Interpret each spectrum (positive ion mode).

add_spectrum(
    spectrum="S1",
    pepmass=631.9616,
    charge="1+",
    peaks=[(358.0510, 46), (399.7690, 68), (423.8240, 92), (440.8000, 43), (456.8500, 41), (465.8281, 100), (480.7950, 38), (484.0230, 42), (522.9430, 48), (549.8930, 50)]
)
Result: Likely inorganic or metal-containing ion. tR 53.3 min.

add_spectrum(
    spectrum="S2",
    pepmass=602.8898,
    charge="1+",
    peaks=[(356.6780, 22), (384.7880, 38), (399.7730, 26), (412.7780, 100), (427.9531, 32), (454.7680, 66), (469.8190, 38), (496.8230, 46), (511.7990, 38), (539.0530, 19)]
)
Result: Likely inorganic or metal-containing ion. tR 53.3 min.

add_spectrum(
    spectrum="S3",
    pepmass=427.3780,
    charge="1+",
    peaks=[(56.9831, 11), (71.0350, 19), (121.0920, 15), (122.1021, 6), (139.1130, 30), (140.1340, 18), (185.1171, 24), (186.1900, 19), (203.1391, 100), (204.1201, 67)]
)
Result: Composition C26H51O4+; not identified further. This scan alone may not settle the call. Some main peaks are unassigned, so the spectrum may be mixed. tR 53.2 min.

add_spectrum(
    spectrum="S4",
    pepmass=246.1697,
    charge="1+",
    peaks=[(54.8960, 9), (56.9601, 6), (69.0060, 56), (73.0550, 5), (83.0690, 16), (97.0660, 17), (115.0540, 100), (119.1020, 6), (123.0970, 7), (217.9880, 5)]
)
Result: Ion formula probably C12H24NO4+. tR 53.3 min.
Fragment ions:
- 115.0540 C9H7+

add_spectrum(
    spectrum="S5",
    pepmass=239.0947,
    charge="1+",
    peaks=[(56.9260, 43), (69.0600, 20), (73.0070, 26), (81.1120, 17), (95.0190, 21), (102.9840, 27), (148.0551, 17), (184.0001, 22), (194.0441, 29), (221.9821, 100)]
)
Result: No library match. No confident formula. tR 53.3 min.

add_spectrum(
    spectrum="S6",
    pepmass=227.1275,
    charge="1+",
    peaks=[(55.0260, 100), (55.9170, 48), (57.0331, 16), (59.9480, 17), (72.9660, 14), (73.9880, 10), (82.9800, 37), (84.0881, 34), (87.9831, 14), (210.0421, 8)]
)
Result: Composition C12H19O4+; not identified further. This scan alone may not settle the call. Some main peaks are unassigned, so the spectrum may be mixed. tR 53.3 min.

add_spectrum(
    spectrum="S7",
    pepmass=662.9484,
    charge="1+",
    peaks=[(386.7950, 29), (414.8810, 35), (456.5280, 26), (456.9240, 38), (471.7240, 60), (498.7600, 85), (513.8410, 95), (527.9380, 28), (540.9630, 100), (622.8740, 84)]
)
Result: Likely inorganic or metal-containing ion. tR 53.3 min.

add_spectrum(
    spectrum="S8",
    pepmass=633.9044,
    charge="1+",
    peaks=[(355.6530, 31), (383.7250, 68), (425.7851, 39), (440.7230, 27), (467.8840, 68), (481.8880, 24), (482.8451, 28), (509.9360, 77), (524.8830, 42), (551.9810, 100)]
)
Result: Likely inorganic or metal-containing ion. tR 53.3 min.

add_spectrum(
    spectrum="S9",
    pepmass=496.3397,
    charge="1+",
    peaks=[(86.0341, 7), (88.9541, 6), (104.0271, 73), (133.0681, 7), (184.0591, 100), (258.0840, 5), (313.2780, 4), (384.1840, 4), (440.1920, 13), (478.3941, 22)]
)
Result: Ion formula probably C24H51NO7P+. This scan alone may not settle the call. tR 53.3 min.

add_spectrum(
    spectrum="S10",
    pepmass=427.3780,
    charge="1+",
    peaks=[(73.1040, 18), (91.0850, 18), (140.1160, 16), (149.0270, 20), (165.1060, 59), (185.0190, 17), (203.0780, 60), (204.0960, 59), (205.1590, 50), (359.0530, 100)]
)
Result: Ion formula probably C26H51O4+. Some main peaks are unassigned, so the spectrum may be mixed. tR 53.3 min.

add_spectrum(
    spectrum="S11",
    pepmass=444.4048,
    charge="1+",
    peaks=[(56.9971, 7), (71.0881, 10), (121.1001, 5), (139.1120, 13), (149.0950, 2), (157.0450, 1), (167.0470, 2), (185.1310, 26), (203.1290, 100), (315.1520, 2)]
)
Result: Composition C26H54NO4+; not identified further. This scan alone may not settle the call. tR 53.3 min.

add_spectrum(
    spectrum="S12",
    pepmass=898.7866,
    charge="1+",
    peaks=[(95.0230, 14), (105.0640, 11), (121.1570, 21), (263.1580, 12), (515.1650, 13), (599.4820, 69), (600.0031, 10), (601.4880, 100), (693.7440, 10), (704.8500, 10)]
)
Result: Ion formula probably C57H104NO6+. Some main peaks are unassigned, so the spectrum may be mixed. tR 53.3 min.

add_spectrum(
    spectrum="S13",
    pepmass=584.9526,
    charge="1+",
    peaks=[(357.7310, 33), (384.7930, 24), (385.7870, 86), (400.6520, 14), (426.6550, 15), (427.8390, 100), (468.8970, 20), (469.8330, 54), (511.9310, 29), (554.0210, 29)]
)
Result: Likely inorganic or metal-containing ion. tR 53.3 min.

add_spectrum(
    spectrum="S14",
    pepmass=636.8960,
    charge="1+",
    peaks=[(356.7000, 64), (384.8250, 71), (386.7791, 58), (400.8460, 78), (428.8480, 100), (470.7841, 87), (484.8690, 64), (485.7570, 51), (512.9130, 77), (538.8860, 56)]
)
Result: Likely inorganic or metal-containing ion. tR 53.3 min.

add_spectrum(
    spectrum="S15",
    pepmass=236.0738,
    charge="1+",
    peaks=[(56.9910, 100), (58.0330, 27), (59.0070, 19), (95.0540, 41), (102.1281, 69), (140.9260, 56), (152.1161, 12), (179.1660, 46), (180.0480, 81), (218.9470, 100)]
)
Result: Ion formula probably C12H14NO2S+. This scan alone may not settle the call. tR 53.2 min.

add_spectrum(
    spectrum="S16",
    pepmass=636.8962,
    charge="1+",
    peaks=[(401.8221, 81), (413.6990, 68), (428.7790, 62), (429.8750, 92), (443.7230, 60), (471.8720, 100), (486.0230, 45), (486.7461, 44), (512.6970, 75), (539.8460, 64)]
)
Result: Likely inorganic or metal-containing ion. tR 53.3 min.

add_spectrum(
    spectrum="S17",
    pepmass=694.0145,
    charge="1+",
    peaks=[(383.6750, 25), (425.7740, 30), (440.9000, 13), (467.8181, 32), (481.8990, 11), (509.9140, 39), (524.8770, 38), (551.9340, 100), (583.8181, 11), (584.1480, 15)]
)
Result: Likely inorganic or metal-containing ion. tR 53.3 min.

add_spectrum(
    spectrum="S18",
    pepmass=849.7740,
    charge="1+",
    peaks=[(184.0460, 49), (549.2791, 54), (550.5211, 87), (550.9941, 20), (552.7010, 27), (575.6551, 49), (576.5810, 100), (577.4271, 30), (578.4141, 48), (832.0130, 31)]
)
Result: Ion formula probably C53H102NO6+. What was isolated is the M+1 isotope of that ion. tR 53.3 min.

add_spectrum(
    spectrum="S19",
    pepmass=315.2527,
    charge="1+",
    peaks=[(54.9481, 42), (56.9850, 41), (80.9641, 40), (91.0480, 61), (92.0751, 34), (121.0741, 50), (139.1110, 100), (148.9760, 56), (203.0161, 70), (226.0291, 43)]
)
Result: Ion formula probably C18H35O4+. Some main peaks are unassigned, so the spectrum may be mixed. tR 53.3 min.

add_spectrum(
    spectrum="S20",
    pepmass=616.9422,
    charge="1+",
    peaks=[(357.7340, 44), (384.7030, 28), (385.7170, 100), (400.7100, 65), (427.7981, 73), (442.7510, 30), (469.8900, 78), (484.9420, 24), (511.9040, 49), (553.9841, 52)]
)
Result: Likely inorganic or metal-containing ion. tR 53.3 min.

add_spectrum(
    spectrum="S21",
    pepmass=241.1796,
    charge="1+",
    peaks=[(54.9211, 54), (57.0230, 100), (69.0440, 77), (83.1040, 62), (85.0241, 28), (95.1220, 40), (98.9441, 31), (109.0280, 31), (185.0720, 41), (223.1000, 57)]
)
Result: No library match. No confident formula. Neutral losses: C6H10O4 to 95.1220. tR 53.2 min.

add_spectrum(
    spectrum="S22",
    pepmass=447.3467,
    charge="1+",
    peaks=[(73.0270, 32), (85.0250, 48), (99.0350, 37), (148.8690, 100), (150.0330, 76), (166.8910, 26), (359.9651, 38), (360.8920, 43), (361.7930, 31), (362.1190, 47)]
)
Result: Ion formula probably C28H47O4+. This scan alone may not settle the call. Some main peaks are unassigned, so the spectrum may be mixed. tR 53.2 min.

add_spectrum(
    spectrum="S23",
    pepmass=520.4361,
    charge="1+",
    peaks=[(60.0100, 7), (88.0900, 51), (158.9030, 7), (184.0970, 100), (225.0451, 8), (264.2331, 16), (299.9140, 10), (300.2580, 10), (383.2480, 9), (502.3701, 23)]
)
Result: Ion formula probably C32H58NO4+. tR 53.3 min.
Fragment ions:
- 184.0970 C9H14NO3+

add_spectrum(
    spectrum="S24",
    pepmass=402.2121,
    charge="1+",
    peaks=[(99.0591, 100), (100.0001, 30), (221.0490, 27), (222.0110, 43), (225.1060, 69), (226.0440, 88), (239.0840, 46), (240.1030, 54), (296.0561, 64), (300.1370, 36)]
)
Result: Likely siloxane background ion. This scan alone may not settle the call. tR 53.3 min.

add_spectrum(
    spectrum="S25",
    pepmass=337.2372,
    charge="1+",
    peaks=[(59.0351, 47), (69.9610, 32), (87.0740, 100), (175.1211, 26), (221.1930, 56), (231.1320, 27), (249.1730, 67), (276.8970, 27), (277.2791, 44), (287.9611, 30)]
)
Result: Ion formula probably C20H33O4+. Some main peaks are unassigned, so the spectrum may be mixed. tR 53.3 min.

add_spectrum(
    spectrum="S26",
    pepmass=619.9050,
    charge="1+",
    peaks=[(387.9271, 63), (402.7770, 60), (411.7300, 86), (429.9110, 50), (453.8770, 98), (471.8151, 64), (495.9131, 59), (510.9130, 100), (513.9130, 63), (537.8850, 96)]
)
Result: Likely inorganic or metal-containing ion. tR 53.3 min.

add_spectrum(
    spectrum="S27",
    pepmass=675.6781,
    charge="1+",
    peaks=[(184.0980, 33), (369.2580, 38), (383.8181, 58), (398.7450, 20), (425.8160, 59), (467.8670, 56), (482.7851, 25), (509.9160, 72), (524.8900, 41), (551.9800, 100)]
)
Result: Likely inorganic or metal-containing ion. tR 53.3 min.

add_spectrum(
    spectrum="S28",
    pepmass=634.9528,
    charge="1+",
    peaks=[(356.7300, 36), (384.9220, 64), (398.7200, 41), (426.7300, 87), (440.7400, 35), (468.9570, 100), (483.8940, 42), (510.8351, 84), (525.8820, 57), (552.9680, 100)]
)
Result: Likely inorganic or metal-containing ion. tR 53.3 min.

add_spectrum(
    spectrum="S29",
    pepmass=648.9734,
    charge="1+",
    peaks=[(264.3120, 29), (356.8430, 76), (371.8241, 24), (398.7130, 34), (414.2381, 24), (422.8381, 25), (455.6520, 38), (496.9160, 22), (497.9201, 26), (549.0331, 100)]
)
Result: Likely inorganic or metal-containing ion. tR 53.2 min.

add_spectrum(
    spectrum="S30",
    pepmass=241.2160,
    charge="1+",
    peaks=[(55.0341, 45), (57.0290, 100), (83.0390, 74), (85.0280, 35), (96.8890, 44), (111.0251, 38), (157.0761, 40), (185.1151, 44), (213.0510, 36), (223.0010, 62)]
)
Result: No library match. No confident formula. tR 53.3 min.

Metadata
Sample origin: Homo sapiens
Acquired on: Orbitrap Eclipse
Method: MS/MS in quadrupole linear ion trap
Material: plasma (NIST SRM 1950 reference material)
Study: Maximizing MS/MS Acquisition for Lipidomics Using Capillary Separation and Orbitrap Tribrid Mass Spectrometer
